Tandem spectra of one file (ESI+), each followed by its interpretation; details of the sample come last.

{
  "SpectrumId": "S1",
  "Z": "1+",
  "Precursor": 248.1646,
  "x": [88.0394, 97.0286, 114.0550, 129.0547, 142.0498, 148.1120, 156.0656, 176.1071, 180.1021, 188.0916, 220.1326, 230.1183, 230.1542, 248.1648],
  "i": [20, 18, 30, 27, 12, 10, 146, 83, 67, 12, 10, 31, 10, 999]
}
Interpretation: Mass differences fit C5H8 to 180.1021. Ion formula probably C15H22NO2+. tR 1.9 min.

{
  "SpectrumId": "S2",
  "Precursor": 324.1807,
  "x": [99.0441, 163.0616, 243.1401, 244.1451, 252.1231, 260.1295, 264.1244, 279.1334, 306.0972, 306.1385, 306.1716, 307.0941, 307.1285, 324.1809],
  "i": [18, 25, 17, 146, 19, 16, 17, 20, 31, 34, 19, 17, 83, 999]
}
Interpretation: Ion formula probably C17H26NO5+. A better scan would help confirm this. tR 1.9 min.

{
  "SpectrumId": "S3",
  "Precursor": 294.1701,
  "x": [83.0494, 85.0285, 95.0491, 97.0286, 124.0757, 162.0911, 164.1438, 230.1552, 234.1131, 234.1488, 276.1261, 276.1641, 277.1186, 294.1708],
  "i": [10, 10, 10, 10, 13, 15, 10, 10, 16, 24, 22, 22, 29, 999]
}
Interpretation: Mass differences fit C2H4O2 to 234.1488, CH2O2 + H2O to 230.1552. Ion formula probably C16H24NO4+. tR 1.9 min.

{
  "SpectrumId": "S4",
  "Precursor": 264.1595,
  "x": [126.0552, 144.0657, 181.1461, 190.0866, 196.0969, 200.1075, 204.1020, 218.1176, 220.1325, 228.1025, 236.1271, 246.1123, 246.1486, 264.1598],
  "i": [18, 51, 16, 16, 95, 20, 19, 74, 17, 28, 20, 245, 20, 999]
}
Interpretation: Mass differences fit C2H6O to 218.1176, C5H8 to 196.0969. Ion formula probably C15H22NO3+. A better scan would help confirm this. tR 2.0 min.

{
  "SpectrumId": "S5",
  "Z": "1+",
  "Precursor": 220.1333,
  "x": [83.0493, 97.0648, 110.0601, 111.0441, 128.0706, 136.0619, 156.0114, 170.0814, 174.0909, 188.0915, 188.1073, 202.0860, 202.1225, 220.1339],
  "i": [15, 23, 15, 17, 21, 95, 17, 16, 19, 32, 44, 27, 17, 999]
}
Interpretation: Mass differences fit H2O to 202.1225, CH4O to 188.1073, C2H6O to 174.0909. Ion formula probably C13H18NO2+. tR 2.0 min.

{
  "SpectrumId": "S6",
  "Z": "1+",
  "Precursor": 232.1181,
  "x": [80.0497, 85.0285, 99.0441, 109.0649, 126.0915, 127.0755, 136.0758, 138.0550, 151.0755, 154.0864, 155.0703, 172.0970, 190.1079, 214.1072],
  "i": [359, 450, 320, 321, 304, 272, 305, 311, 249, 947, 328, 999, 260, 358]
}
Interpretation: Mass differences fit H2O to 214.1072, C2H2O to 190.1079, C2H4O2 to 172.0970. Peaks explained: 172.0970 C8H14NO3+, 154.0864 C8H12NO2+, 85.0285 C4H5O2+. Ion C10H18NO5+, likely [M+H]+ of C10H17NO5; structure open. tR 2.0 min.

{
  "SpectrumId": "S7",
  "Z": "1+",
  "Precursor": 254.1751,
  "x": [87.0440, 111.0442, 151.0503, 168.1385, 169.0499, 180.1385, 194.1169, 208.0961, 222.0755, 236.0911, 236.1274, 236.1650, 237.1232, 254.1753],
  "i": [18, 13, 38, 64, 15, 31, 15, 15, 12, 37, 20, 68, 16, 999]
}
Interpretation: Mass differences fit H2O to 236.1650. Main product ions: 236.1650 C14H22NO2+, 180.1385 C11H18NO+, 168.1385 C10H18NO+, 87.0440 C4H7O2+. Ion formula probably C14H24NO3+. tR 2.0 min.

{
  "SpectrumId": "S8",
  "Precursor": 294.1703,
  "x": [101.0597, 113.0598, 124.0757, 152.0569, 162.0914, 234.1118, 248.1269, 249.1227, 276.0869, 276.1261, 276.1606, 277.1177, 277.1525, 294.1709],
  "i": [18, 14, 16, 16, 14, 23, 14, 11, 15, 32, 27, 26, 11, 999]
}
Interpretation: Mass differences fit H2O to 276.1606. Peaks explained: 234.1118 C13H16NO3+, 101.0597 C5H9O2+. Ion formula probably C16H24NO4+. tR 2.0 min.

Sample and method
MS platform: Q Exactive
Study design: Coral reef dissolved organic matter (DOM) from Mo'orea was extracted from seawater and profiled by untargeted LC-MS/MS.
Method: Q Exactive LC-MS/MS, PPL extract
Run type: standard
Project: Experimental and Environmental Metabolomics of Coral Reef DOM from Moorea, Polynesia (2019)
